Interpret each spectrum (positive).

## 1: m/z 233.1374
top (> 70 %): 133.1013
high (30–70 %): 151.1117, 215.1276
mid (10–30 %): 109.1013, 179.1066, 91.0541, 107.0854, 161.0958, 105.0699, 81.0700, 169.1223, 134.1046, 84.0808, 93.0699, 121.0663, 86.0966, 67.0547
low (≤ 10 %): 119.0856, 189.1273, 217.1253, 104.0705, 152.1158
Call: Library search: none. Formula: undetermined. Neutral losses: H2O to 215.1276, 3 H2O to 179.1066, CH2O2 + H2O to 169.1223. Fragments with one fitting formula: 133.1013 C10H13+, 119.0856 C9H11+, 109.1013 C8H13+, 107.0854 C8H11+, 105.0699 C8H9+, 93.0699 C7H9+, 91.0541 C7H7+, 86.0966 C5H12N+, 84.0808 C5H10N+, 81.0700 C6H9+, 67.0547 C5H7+. Eluted at 2.8 min.

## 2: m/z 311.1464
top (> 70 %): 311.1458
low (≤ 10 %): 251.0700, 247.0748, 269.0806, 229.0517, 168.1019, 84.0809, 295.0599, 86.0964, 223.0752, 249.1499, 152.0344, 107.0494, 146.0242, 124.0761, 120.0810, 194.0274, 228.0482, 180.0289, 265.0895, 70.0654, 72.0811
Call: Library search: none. Formula: undetermined. Fragments with one fitting formula: 120.0810 C8H10N+, 86.0964 C5H12N+, 84.0809 C5H10N+, 72.0811 C4H10N+, 70.0654 C4H8N+. Eluted at 2.8 min.

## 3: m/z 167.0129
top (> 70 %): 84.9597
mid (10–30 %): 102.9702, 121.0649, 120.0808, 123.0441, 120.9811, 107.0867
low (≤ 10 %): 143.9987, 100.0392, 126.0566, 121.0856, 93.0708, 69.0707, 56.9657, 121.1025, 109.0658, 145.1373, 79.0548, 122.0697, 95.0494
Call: Likely calcium adduct ion: CaC5H7N2O2+. This scan alone may not settle the call. Eluted at 2.8 min.

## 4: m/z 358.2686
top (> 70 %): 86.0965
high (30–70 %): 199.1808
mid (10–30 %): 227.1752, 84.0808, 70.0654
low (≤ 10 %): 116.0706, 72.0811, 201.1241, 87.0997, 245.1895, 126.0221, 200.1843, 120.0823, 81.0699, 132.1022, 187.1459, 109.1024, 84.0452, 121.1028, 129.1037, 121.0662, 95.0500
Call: C18H36N3O4+; most likely C18H35N3O4 as [M+H]+. No structure assigned. Eluted at 2.8 min.
Fragment ions: 245.1895 C17H25O+ (loss of CH11N3O3); 227.1752 C12H23N2O2+ (loss of C6H13NO2); 201.1241 C9H17N2O3+ (loss of C9H19NO); 199.1808 C11H23N2O+ (loss of C7H13NO3); 132.1022 C6H14NO2+; 116.0706 C5H10NO2+; 86.0965 C5H12N+; 84.0808 C5H10N+; 81.0699 C6H9+; 72.0811 C4H10N+; 70.0654 C4H8N+
Structure candidates for C18H35N3O4 [M+H]+, most likely first: 0.15 Leu-leu-leu, CC(C)CC(N)C(=O)NC(CC(C)C)C(=O)NC(CC(C)C)C(=O)O; 0.04 Ile-Ile-Ile, CCC(C)C(N)C(=O)NC(C(=O)NC(C(=O)O)C(C)CC)C(C)CC; 0.81 not listed

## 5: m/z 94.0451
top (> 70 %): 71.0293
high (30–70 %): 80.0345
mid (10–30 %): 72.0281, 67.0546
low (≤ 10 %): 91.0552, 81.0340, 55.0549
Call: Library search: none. Formula: undetermined. Eluted at 2.8 min.

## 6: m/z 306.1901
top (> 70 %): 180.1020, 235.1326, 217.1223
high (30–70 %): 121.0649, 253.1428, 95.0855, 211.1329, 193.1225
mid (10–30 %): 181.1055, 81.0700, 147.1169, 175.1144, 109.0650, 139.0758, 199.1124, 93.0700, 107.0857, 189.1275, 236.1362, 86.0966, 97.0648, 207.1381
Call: C14H28NO6+; most likely C14H24O6 as [M+NH4]+. No structure assigned. Eluted at 2.8 min.
Fragment ions: 253.1428 C14H21O4+ (loss of 2 H2O + NH3); 235.1326 C14H19O3+ (loss of H9NO3); 217.1223 C14H17O2+ (loss of H11NO4); 211.1329 C12H19O3+ (loss of C2H9NO3); 207.1381 C13H19O2+ (loss of CH9NO4); 193.1225 C12H17O2+ (loss of C2H11NO4); 189.1275 C13H17O+ (loss of CH11NO5); 147.1169 C11H15+ (loss of C3H13NO6); 139.0758 C8H11O2+ (loss of C6H17NO4); 121.0649 C8H9O+ (loss of C6H19NO5); 109.0650 C7H9O+ (loss of C7H19NO5); 107.0857 C8H11+ (loss of C6H17NO6); 97.0648 C6H9O+; 95.0855 C7H11+; 93.0700 C7H9+; 81.0700 C6H9+
Structure candidates for C14H24O6 [M+NH4]+, most likely first: 0.29 3,10-dihydroxy-4,9-dimethyldodec-6-enedioic acid, CC(CC=CCC(C)C(O)CC(=O)O)C(O)CC(=O)O; 0.71 not listed

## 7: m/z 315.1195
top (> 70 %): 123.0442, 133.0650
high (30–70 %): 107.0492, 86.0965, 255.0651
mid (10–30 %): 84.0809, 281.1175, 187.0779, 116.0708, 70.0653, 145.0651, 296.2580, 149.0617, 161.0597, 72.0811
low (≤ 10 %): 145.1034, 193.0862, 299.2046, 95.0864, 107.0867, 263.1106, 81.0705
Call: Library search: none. Formula: undetermined. Fragments with one fitting formula: 116.0708 C5H10NO2+, 107.0867 C8H11+, 95.0864 C7H11+, 86.0965 C5H12N+, 84.0809 C5H10N+, 81.0705 C6H9+, 72.0811 C4H10N+, 70.0653 C4H8N+. Eluted at 2.8 min.

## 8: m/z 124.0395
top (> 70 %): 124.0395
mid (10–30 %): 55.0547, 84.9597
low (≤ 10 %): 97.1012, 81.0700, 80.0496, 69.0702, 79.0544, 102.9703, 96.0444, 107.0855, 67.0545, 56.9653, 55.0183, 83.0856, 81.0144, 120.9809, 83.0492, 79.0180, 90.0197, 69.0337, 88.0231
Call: Best ion formula, uncertain: C6H6NO2+. Eluted at 2.8 min.

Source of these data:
Organism or sample type: Mus musculus
Mass spectrometer: Q-Exactive
Preparation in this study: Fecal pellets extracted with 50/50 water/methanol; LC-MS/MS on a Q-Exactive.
Run details: dose: 6 weeks; extract: 50/50 water/methanol; material: feces; treatment: room air control; setting: On counter; medium: high-fat diet; genotype: LDLR knockout; latitude and longitude as deposited: 32.84 N, 117.26 W; cage: 8; time: collection 1
Project: Mouse Fecal Metabolites
